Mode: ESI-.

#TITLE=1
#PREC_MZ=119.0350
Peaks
(59.013, 100) "C2H3O2- (C2H4O2 lost)"
Assignment: Composition C4H7O4-; not identified further. The spectrum may be mixed. Observed at 13.2 min. Energy setting: 35.

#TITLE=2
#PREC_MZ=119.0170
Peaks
(59.014, 100) "C2H3O2- (C2H4S lost)"
Assignment: C4H7O2S-; most likely C4H8O2S as [M-H]-. No structure assigned. Observed at 13.5 min. Energy setting: 35.
Structure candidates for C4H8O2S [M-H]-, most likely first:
3-(Methylthio)propionic acid, CSCCC(=O)O, p=0.16
2-sulfanylethyl acetate, CC(=O)OCCS, p=0.03
something else, p=0.81

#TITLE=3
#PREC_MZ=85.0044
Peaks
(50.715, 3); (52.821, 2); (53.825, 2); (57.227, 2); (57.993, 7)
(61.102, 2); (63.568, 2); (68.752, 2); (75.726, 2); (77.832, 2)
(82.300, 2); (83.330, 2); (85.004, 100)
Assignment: Composition C2HN2O2-; not identified further. This scan alone may not settle the call. Observed at 13.4 min. Energy setting: 35.

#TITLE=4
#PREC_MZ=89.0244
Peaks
(59.014, 10) "C2H3O2- (CH2O lost)"; (67.237, 3); (71.014, 6) "C3H3O2- (H2O lost)"; (82.285, 4); (89.024, 100) "C3H5O3- (precursor)"
Assignment: Tentatively Glyceraldehyde, O=CC(O)CO or a related isomer (C3H6O3, [M-H]-). Observed at 13.3 min. Energy setting: 35.
Structure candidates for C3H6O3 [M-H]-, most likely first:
Lactic acid, CC(O)C(=O)O, p=0.30
Glyceraldehyde, O=CC(O)CO, p=0.23
something else, p=0.47

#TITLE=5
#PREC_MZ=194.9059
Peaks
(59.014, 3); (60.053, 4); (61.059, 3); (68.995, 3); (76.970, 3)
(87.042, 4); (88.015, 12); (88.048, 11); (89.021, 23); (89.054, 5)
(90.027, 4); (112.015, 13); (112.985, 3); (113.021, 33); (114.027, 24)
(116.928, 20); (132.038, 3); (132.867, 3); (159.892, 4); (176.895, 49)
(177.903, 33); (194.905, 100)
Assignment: Reads as metal adduct ion. The spectrum may be mixed. Observed at 13.3 min. Energy setting: 35.

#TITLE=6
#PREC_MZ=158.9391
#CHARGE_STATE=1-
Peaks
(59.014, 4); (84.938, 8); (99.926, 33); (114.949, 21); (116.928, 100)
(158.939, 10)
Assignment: Reads as inorganic or metal-containing ion. Observed at 13.4 min. Energy setting: 35.

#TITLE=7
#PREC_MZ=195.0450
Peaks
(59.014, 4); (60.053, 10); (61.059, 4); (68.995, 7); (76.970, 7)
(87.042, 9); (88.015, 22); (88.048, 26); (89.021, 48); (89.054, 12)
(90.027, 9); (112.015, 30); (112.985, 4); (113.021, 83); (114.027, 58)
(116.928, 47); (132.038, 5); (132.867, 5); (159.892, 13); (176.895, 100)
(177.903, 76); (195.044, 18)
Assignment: Tentative composition C5H11N2O4S-. The call may need more than this one scan. Much of the strong signal is not assigned to this ion. Observed at 13.3 min. Energy setting: 35.

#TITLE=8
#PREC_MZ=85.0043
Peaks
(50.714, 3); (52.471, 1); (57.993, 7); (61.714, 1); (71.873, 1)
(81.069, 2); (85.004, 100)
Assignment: Composition C2HN2O2-; not identified further. This scan alone may not settle the call. Observed at 13.2 min. Energy setting: 35.

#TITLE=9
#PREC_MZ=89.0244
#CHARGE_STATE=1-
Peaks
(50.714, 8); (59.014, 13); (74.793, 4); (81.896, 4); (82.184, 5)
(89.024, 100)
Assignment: Composition C3H5O3-; not identified further. This scan alone may not settle the call. Observed at 13.5 min. Energy setting: 35.

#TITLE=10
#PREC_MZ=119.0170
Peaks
(59.014, 100) "C2H3O2- (C2H4S lost)"
Assignment: C4H7O2S-; most likely C4H8O2S as [M-H]-. No structure assigned. Observed at 13.3 min. Energy setting: 35.
Structure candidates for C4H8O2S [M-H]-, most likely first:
3-(Methylthio)propionic acid, CSCCC(=O)O, p=0.16
2-sulfanylethyl acetate, CC(=O)OCCS, p=0.03
something else, p=0.81

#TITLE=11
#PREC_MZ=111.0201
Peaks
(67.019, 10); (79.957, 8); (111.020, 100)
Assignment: C4H3N2O2-; most likely C4H4N2O2 as [M-H]-. No structure assigned. Observed at 13.3 min. Energy setting: 35.

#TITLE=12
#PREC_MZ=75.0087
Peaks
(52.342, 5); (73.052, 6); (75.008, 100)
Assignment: Composition C2H3O3-; not identified further. This scan alone may not settle the call. Observed at 13.3 min. Energy setting: 35.

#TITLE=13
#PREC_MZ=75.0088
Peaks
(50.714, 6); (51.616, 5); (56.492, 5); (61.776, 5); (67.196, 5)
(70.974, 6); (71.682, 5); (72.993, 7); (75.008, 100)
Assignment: Composition C2H3O3-; not identified further. This scan alone may not settle the call. Observed at 13.3 min. Energy setting: 35.

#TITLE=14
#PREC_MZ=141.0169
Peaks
(59.013, 100) "C2H3O2- (C2H3NaO2 lost)"
Assignment: C4H6NaO4-; most likely C4H8O4 as [M+Na-2H]-. No structure assigned. Another ion of the same compound would help confirm this. Observed at 13.3 min. Energy setting: 35.

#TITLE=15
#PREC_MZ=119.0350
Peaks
(59.014, 100) "C2H3O2- (C2H4O2 lost)"
Assignment: Composition C4H7O4-; not identified further. The spectrum may be mixed. Observed at 13.3 min. Energy setting: 35.

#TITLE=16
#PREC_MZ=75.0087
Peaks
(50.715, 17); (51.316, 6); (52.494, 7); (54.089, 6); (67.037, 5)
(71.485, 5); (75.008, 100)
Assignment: Composition C2H3O3-; not identified further. This scan alone may not settle the call. Observed at 13.4 min. Energy setting: 35.

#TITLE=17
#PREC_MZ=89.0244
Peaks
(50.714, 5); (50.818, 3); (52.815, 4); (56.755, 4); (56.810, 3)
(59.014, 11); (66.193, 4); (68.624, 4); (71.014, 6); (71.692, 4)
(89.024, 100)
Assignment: Tentatively Glyceraldehyde, O=CC(O)CO or a related isomer (C3H6O3, [M-H]-). Observed at 13.2 min. Energy setting: 35.

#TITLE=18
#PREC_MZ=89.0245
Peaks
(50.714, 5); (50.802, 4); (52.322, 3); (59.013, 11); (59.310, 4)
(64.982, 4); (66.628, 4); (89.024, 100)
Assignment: Composition C3H5O3-; not identified further. This scan alone may not settle the call. Observed at 13.4 min. Energy setting: 35.

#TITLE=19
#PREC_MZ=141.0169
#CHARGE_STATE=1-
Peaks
(59.014, 100) "C2H3O2- (C2H3NaO2 lost)"
Assignment: C4H6NaO4-; most likely C4H8O4 as [M+Na-2H]-. No structure assigned. Another ion of the same compound would help confirm this. Observed at 13.3 min. Energy setting: 35.

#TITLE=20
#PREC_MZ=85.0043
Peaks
(50.715, 2); (54.567, 2); (57.993, 7) "CNO2- (HCN lost)"; (85.004, 100) "C2HN2O2- (precursor)"
Assignment: C2HN2O2-; most likely C2H2N2O2 as [M-H]-. No structure assigned. This scan alone may not settle the call. Observed at 13.5 min. Energy setting: 35.
Structure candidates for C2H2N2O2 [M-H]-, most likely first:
1-cyano-N-hydroxyformamide, N#CC(=O)NO, p=0.11
something else, p=0.89

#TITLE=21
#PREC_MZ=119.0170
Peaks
(59.014, 100) "C2H3O2- (C2H4S lost)"
Assignment: C4H7O2S-; most likely C4H8O2S as [M-H]-. No structure assigned. Observed at 13.4 min. Energy setting: 35.
Structure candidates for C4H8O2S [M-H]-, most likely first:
3-(Methylthio)propionic acid, CSCCC(=O)O, p=0.16
2-sulfanylethyl acetate, CC(=O)OCCS, p=0.03
something else, p=0.81

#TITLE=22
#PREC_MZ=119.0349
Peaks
(59.013, 100) "C2H3O2- (C2H4O2 lost)"
Assignment: Composition C4H7O4-; not identified further. The spectrum may be mixed. Observed at 13.4 min. Energy setting: 35.

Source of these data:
Organism or sample type: Homo sapiens
Mass spectrometer: Thermo Orbitrap Fusion Lumos Tribrid
Method: HILIC negative mode
Material: pre-infusion CD19 CAR-T cells
Clinical group: leukemia
Sample: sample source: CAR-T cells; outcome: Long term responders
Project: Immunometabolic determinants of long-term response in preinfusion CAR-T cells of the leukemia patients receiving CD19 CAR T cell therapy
